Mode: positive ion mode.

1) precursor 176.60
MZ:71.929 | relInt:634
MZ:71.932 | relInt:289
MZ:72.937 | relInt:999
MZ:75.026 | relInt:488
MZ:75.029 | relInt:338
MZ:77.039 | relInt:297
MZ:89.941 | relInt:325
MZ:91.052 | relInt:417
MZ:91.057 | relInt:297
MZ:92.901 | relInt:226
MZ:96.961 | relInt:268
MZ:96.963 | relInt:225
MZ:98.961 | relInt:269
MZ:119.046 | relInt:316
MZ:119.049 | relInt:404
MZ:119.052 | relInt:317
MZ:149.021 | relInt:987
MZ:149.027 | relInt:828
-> Formula: undetermined. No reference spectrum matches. Elutes at 6.2 min.

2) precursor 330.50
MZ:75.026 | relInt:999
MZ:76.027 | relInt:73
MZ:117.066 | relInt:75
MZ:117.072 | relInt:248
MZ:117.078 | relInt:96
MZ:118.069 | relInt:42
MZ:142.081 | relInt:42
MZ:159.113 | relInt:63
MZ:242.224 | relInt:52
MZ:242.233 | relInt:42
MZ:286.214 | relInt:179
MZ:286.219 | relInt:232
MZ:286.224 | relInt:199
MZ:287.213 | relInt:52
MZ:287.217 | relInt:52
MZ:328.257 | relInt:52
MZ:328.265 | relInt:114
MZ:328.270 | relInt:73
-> Fragments with one fitting formula: 117.066 C4H9N2O2+. Formula: undetermined. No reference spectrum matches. Elutes at 6.5 min.

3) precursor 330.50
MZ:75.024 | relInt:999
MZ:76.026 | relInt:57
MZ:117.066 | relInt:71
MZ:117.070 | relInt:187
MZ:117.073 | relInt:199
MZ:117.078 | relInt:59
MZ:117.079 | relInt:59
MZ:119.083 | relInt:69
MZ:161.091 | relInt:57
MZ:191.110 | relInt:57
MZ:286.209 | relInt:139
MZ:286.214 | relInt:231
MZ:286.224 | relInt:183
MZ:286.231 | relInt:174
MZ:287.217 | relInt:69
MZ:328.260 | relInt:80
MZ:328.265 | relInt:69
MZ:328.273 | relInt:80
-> Fragments with one fitting formula: 117.070 C9H9+, 117.066 C4H9N2O2+. Formula: undetermined. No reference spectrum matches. Elutes at 6.3 min.

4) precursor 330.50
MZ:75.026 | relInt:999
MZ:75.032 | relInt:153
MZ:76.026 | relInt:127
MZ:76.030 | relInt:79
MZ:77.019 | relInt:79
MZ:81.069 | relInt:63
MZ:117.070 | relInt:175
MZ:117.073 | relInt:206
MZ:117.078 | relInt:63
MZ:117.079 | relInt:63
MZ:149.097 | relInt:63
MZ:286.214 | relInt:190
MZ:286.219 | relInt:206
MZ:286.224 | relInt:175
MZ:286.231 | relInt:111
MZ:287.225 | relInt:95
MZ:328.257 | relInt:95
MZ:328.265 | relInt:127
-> Fragments with one fitting formula: 117.070 C9H9+, 81.069 C6H9+. Formula: undetermined. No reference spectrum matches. Elutes at 6.3 min.

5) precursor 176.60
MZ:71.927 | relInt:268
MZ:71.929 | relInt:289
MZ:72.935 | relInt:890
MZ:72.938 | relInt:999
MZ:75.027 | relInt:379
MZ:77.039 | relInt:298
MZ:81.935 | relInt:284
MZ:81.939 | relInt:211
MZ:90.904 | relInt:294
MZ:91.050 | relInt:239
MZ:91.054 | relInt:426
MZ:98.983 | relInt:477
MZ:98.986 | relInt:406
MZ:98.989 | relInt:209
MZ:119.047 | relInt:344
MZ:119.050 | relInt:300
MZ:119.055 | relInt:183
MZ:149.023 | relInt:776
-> Formula: undetermined. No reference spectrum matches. Elutes at 6.3 min.

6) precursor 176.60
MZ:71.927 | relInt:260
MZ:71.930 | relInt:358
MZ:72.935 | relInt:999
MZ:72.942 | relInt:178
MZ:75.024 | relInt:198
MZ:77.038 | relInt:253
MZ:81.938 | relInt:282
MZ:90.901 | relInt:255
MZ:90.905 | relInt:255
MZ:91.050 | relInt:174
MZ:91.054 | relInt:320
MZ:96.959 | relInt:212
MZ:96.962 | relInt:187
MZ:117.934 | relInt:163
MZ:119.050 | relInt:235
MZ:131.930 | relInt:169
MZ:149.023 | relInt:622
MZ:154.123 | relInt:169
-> Formula: undetermined. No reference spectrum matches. Elutes at 6.5 min.

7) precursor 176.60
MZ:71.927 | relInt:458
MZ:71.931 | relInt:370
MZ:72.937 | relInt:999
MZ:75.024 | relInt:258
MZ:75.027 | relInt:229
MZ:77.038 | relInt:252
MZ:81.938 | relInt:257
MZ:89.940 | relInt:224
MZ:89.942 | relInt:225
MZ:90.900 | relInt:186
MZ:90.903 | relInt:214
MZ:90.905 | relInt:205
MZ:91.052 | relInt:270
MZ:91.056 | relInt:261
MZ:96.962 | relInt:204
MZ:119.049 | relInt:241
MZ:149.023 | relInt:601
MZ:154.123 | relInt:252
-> Formula: undetermined. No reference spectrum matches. Elutes at 6.5 min.

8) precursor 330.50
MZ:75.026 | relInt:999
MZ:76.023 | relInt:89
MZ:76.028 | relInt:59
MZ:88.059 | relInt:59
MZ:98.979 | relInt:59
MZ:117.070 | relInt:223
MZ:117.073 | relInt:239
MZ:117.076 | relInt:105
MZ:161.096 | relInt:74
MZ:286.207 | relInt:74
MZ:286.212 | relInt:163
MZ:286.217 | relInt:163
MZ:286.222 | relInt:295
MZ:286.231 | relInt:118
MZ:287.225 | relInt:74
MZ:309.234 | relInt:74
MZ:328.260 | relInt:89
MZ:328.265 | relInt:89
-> Fragments with one fitting formula: 117.070 C9H9+. Formula: undetermined. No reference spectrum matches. Elutes at 6.2 min.

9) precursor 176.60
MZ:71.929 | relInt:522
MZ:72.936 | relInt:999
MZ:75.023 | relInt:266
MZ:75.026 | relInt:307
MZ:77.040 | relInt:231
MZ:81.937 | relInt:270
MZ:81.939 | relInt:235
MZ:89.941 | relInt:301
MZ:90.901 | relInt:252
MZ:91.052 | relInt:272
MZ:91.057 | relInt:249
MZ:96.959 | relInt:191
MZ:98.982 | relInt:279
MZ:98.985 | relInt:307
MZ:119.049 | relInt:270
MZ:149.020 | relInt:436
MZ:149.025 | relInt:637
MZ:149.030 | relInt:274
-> Formula: undetermined. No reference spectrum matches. Elutes at 6.3 min.

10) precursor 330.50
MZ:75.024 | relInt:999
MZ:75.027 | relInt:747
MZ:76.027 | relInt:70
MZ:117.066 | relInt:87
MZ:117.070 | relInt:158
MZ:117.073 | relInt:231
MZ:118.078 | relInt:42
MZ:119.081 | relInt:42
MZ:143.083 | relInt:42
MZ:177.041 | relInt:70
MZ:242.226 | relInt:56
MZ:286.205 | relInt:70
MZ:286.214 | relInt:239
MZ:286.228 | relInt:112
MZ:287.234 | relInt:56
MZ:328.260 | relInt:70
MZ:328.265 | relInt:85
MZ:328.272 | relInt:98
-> Fragments with one fitting formula: 117.070 C9H9+, 117.066 C4H9N2O2+. Formula: undetermined. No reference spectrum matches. Elutes at 6.4 min.

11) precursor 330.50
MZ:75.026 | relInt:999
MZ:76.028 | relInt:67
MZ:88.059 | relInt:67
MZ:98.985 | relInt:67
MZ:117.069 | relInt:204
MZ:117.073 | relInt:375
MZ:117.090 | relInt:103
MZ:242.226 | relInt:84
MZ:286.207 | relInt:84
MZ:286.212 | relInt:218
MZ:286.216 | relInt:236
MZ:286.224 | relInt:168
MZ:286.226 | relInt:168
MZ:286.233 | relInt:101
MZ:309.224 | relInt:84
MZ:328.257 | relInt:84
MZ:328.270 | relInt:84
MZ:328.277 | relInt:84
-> Formula: undetermined. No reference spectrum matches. Elutes at 6.2 min.

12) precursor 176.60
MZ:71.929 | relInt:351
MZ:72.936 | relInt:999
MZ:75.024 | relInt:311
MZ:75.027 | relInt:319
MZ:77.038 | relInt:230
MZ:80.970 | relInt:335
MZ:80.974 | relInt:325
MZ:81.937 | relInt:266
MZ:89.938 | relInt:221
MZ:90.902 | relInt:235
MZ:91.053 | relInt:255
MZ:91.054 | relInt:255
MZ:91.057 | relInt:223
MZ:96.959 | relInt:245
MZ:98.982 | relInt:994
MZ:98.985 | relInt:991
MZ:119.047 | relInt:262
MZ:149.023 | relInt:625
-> Formula: undetermined. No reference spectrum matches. Elutes at 6.2 min.

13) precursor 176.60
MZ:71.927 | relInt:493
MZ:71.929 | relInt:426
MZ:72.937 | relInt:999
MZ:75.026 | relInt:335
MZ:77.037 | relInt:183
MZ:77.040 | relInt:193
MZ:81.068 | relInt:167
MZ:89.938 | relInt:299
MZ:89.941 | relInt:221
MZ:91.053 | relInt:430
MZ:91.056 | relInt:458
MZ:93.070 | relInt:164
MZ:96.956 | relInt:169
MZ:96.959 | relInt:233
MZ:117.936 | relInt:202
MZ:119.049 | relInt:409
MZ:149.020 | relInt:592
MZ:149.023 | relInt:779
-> Formula: undetermined. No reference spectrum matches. Elutes at 6.2 min.

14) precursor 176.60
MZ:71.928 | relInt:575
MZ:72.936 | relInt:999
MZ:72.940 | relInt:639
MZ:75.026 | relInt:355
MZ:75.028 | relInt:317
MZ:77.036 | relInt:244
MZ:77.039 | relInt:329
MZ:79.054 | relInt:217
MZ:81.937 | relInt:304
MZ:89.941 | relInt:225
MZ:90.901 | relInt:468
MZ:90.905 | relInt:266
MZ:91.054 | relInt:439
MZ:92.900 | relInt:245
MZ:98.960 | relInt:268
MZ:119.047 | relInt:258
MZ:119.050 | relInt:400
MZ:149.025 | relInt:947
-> Formula: undetermined. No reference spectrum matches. Elutes at 6.5 min.

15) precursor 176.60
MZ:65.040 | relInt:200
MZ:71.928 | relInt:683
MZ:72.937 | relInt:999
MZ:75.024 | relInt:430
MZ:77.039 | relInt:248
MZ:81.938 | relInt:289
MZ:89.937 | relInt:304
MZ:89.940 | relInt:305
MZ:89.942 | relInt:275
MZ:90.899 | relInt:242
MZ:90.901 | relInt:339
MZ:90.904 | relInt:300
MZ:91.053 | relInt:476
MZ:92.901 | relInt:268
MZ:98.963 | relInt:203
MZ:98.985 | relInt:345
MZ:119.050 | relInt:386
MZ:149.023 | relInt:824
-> Formula: undetermined. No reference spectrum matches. Elutes at 6.3 min.

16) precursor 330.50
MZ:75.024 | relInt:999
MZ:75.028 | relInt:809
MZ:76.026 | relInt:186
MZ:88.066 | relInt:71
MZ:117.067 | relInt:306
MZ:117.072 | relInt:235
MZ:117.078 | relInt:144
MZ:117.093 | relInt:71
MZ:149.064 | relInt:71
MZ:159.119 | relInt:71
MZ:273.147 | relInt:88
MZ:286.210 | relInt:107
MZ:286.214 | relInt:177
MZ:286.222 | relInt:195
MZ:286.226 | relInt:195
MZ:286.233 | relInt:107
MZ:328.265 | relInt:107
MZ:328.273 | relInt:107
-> Formula: undetermined. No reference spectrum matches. Elutes at 6.2 min.

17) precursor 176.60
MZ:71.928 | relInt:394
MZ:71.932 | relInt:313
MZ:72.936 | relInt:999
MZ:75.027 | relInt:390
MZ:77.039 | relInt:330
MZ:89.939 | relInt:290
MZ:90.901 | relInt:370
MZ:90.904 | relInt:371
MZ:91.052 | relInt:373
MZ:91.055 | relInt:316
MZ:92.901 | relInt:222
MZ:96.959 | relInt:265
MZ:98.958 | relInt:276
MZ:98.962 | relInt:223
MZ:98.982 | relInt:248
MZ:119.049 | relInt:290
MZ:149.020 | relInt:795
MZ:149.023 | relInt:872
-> Formula: undetermined. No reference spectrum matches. Elutes at 6.4 min.

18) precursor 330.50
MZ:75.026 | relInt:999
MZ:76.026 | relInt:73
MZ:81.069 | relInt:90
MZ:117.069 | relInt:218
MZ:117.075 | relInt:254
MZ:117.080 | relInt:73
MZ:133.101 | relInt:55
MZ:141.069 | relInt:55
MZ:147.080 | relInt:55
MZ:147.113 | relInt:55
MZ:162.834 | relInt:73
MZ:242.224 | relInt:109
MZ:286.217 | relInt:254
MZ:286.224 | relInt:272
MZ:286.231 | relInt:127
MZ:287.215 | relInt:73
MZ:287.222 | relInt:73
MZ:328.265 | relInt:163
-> Fragments with one fitting formula: 81.069 C6H9+. Formula: undetermined. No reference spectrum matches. Elutes at 6.2 min.

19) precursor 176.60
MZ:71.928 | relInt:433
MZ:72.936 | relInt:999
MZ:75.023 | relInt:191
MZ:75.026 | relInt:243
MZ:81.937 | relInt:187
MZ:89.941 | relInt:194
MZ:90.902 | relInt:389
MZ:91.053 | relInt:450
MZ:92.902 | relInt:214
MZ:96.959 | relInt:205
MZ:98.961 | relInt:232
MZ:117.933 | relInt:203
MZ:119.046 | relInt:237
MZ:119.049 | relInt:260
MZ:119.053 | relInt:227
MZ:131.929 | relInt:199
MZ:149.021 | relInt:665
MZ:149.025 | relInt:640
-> Formula: undetermined. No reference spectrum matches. Elutes at 6.4 min.

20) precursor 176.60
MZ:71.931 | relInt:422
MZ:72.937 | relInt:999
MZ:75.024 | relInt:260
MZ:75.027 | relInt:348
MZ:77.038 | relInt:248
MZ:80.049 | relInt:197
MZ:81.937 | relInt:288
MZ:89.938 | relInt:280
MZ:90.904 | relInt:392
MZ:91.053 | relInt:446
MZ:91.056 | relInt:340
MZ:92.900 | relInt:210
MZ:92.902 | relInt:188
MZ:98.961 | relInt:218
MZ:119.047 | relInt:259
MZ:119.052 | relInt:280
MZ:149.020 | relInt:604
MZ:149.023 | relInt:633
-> Formula: undetermined. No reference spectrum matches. Elutes at 6.3 min.

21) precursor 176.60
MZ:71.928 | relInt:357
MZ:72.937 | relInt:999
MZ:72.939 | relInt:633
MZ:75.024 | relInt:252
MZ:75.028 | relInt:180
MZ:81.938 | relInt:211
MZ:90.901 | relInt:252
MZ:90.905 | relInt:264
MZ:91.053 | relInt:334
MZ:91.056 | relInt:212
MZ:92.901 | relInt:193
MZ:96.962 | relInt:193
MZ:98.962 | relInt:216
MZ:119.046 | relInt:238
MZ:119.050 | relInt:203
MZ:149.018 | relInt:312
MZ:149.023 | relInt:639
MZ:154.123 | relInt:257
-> Formula: undetermined. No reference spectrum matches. Elutes at 6.5 min.

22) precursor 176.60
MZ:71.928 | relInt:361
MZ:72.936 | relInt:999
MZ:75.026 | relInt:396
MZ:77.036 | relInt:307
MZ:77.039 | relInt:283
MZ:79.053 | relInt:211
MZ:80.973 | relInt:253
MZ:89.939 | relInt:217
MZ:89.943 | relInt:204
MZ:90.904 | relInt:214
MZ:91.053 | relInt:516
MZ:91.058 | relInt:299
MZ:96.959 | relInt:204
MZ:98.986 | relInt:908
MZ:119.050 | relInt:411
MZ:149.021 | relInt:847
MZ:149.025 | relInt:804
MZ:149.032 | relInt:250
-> Formula: undetermined. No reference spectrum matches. Elutes at 6.2 min.

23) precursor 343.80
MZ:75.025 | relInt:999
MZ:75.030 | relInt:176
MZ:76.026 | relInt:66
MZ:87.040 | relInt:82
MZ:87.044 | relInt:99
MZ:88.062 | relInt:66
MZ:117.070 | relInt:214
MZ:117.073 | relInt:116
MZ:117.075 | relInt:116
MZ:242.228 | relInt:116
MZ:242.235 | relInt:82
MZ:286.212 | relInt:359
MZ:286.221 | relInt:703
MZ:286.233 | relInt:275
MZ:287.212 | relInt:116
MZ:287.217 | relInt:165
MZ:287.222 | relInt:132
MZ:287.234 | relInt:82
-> Fragments with one fitting formula: 117.070 C9H9+, 87.044 C4H7O2+. Formula: undetermined. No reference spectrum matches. Elutes at 6.4 min.

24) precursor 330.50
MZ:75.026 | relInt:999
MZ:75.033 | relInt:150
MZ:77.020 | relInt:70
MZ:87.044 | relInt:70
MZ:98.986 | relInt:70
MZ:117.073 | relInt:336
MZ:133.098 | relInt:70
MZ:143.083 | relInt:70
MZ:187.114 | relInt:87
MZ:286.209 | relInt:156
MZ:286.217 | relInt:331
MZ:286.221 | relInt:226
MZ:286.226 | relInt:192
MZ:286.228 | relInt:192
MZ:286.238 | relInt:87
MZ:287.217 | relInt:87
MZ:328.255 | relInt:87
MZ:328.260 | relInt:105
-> Fragments with one fitting formula: 87.044 C4H7O2+. Formula: undetermined. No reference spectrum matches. Elutes at 6.2 min.

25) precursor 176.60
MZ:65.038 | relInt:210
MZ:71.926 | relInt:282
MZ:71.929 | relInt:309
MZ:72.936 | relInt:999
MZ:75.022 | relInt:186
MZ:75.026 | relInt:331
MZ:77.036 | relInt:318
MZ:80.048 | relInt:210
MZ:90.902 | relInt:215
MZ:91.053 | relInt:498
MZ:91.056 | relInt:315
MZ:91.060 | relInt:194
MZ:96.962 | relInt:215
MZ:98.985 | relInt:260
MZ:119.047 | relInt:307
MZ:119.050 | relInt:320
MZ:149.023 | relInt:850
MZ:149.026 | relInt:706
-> Formula: undetermined. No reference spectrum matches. Elutes at 6.2 min.

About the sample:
Study organism: Water
Study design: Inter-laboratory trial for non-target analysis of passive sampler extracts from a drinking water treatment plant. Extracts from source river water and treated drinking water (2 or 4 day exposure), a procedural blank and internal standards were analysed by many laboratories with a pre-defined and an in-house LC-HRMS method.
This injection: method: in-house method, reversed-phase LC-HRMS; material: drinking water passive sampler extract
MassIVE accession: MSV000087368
